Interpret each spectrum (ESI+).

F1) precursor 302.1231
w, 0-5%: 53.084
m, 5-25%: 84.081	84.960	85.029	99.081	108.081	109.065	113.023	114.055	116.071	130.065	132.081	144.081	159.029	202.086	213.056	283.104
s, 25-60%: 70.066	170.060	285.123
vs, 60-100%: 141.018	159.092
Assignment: Ion formula probably C13H20NO7+. This ion alone may not settle the call. RT 2.5 min.
Annotated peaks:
85.029 = C4H5O2+
99.081 = C6H11O+
109.065 = C7H9O+
113.023 = C5H5O3+
141.018 = C6H5O4+
159.029 = C6H7O5+
170.060 = C11H8NO+
202.086 = C12H12NO2+
213.056 = C13H9O3+

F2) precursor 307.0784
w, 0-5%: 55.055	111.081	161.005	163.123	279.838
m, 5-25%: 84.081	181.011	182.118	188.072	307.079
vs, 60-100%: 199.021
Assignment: Likely formula C13H16O7 ([M+Na]+, ion C13H16NaO7+). Class: Organooxygen compounds. RT 2.5 min.
Structure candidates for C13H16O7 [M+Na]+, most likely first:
P-cresol glucuronide, Cc1ccc(OC2OC(C(=O)O)C(O)C(O)C2O)cc1: 42%
3,4,5-trihydroxy-6-(3-methylphenoxy)oxane-2-carboxylic acid, Cc1cccc(OC2OC(C(=O)O)C(O)C(O)C2O)c1 (in silico): 3%
something else: 55%
Annotated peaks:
181.011 = C6H6NaO5+
199.021 = C6H8NaO6+
307.079 = precursor

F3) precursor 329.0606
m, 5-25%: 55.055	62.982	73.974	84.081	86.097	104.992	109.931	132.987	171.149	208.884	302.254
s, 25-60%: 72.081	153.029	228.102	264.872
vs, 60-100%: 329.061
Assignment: Mass differences fit C6H8O6 to 153.029. By mass alone: 153.029 C6H5N2O3+, 86.097 C5H12N+, 84.081 C5H10N+, 72.081 C4H10N+, 55.055 C4H7+. Often a marker: 86.097 (leucine or isoleucine immonium), 84.081 (lysine or pipecolate immonium); isomers are possible. RT 2.5 min.

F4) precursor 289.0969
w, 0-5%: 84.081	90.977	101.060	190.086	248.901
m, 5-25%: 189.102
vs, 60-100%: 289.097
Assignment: By mass alone: 101.060 C5H9O2+, 84.081 C5H10N+. RT 2.5 min.

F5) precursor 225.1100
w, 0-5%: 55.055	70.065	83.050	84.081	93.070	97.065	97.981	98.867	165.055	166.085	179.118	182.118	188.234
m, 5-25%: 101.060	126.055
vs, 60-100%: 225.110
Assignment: By mass alone: 101.060 C5H9O2+, 97.065 C6H9O+, 84.081 C5H10N+, 83.050 C5H7O+, 70.065 C4H8N+, 55.055 C4H7+. Often a marker: 70.065 (proline immonium); isomers are possible. RT 2.6 min.

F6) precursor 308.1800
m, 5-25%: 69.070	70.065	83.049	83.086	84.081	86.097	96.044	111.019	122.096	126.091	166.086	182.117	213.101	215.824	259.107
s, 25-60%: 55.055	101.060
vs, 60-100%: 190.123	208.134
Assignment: By mass alone: 126.091 C7H12NO+, 122.096 C8H12N+, 101.060 C5H9O2+, 96.044 C5H6NO+, 86.097 C5H12N+, 84.081 C5H10N+, 83.086 C6H11+, 83.049 C5H7O+, 70.065 C4H8N+, 69.070 C5H9+, 55.055 C4H7+. RT 2.6 min.

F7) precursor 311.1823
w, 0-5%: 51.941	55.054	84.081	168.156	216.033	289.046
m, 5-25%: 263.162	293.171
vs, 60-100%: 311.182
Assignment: By mass alone: 84.081 C5H10N+. Often a marker: 84.081 (lysine or pipecolate immonium); isomers are possible. RT 2.6 min.

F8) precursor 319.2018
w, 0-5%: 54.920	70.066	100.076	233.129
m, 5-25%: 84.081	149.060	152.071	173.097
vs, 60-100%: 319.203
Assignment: Ion formula probably C18H27N2O3+. A better scan would help confirm this. RT 2.6 min.
Annotated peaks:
70.066 = C4H8N+
84.081 = C5H10N+
100.076 = C5H10NO+
149.060 = C9H9O2+
152.071 = C8H10NO2+
173.097 = C12H13O+
233.129 = C13H17N2O2+
319.203 = precursor

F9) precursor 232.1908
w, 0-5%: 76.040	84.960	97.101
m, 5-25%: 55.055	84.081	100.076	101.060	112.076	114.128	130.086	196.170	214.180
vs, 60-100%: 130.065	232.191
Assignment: Likely formula C12H25NO3 ([M+H]+, ion C12H26NO3+). RT 2.7 min.

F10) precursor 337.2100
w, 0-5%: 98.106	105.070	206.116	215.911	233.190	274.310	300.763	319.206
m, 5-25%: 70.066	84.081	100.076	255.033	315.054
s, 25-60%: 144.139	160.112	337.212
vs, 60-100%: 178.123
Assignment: Likely formula C18H28N2O4 ([M+H]+, ion C18H29N2O4+). RT 2.7 min.
Annotated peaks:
70.066 = C4H8N+
84.081 = C5H10N+
100.076 = C5H10NO+
105.070 = C8H9+
144.139 = C8H18NO+
160.112 = C11H14N+
178.123 = C11H16NO+
337.212 = precursor

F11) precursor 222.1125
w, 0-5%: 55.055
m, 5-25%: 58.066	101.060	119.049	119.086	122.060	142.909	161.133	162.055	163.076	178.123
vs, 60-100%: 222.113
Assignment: Likely formula C12H15NO3 ([M+H]+, ion C12H16NO3+). RT 2.7 min.
Annotated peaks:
55.055 = C4H7+
58.066 = C3H8N+
101.060 = C5H9O2+
119.049 = C8H7O+
119.086 = C9H11+
122.060 = C7H8NO+
162.055 = C9H8NO2+
163.076 = C10H11O2+
178.123 = C11H16NO+
222.113 = precursor

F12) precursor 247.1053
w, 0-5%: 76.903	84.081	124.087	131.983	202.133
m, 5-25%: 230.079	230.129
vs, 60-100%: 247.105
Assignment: Ion formula C11H16N2NaO3+; adduct and structure open. This ion alone may not settle the call. RT 2.7 min.

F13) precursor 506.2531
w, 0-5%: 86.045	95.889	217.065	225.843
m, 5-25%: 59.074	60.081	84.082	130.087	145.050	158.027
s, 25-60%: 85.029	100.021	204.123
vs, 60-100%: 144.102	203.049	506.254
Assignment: By mass alone: 144.102 C7H14NO2+, 130.087 C6H12NO2+, 85.029 C4H5O2+, 84.082 C5H10N+, 60.081 C3H10N+. Often a marker: 85.029 (the acylcarnitine marker); isomers are possible. Ranked ion formulas (unconfirmed): C22H40N3O8S+ 0.36. RT 2.8 min.

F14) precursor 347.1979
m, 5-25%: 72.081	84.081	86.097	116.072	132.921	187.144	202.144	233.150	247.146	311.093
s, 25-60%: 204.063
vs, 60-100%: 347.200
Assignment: By mass alone: 86.097 C5H12N+, 84.081 C5H10N+, 72.081 C4H10N+. Often a marker: 86.097 (leucine or isoleucine immonium), 84.081 (lysine or pipecolate immonium); isomers are possible. RT 2.8 min.

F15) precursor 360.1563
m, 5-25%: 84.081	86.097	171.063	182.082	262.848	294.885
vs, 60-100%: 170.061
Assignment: By mass alone: 86.097 C5H12N+, 84.081 C5H10N+. Ranked ion formulas (unconfirmed): C16H27NO6P+ 0.11. RT 2.9 min.

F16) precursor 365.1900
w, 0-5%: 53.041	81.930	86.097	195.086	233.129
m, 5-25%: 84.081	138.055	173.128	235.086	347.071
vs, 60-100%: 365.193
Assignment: By mass alone: 86.097 C5H12N+, 84.081 C5H10N+. Often a marker: 86.097 (leucine or isoleucine immonium), 84.081 (lysine or pipecolate immonium); isomers are possible. RT 2.9 min.

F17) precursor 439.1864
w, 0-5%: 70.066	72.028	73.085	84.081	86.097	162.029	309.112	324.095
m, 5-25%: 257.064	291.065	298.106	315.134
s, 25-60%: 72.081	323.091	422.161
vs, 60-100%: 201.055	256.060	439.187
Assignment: Likely formula C24H26N2O6 ([M+H]+, ion C24H27N2O6+). RT 3.0 min.
Annotated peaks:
72.081 = C4H10N+
84.081 = C5H10N+
201.055 = C12H9O3+
256.060 = C14H10NO4+
291.065 = C18H11O4+
309.112 = C19H17O4+
315.134 = C17H19N2O4+
323.091 = C19H15O5+
422.161 = C24H24NO6+
439.187 = precursor

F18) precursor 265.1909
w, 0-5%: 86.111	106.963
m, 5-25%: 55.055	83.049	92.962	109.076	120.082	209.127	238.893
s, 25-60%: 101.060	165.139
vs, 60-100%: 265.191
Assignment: Ion formula probably C15H25N2O2+. RT 3.1 min.
Annotated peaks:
55.055 = C4H7+
83.049 = C5H7O+
101.060 = C5H9O2+
109.076 = C6H9N2+
120.082 = C8H10N+
165.139 = C10H17N2+
265.191 = precursor

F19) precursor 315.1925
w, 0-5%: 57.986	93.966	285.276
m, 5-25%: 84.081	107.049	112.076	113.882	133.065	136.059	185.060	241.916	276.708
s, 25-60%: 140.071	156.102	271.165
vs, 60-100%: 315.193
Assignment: Ion formula probably C15H27N2O5+. A better scan would help confirm this. RT 3.1 min.
Annotated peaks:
84.081 = C5H10N+
107.049 = C7H7O+
112.076 = C6H10NO+
133.065 = C9H9O+
140.071 = C7H10NO2+
156.102 = C8H14NO2+
271.165 = C13H23N2O4+
315.193 = precursor

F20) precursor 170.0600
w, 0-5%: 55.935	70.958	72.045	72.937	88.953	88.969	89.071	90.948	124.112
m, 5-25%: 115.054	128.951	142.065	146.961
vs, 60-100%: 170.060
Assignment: [M+H-H2O]+ of C11H9NO2; best candidate, uncertain: Indoleacrylic acid, O=C(O)C=Cc1c[nH]c2ccccc12. RT 3.2 min.

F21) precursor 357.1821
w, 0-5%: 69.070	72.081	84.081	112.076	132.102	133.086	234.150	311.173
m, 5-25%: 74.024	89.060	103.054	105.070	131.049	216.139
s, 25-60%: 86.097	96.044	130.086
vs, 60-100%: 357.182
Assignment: Ranked ion formulas (unconfirmed): C20H25N2O4+ 0.52. The first would be C20H24N2O4 as [M+H]+. If C20H25N2O4+: main product ions: 234.150 C14H20NO2+, 216.139 C14H18NO+, 132.102 C6H14NO2+, 131.049 C9H7O+, 130.086 C6H12NO2+, 112.076 C6H10NO+, 105.070 C8H9+, 103.054 C8H7+, 96.044 C5H6NO+, 86.097 C5H12N+, 84.081 C5H10N+, 74.024 C2H4NO2+, 72.081 C4H10N+, 69.070 C5H9+. RT 3.2 min.

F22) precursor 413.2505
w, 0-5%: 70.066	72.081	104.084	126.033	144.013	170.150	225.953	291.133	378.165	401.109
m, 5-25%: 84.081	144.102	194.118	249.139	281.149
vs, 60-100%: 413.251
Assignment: By mass alone: 84.081 C5H10N+, 72.081 C4H10N+, 70.066 C4H8N+. Often a marker: 84.081 (lysine or pipecolate immonium), 70.066 (proline immonium); isomers are possible. RT 3.2 min.

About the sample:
Source: Rattus norvegicus
Instrument: Q Exactive
Preparation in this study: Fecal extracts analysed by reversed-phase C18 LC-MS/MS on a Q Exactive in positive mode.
Sample: material: feces; treatment: control diet
Study: ONR Primary - Rat - fecal
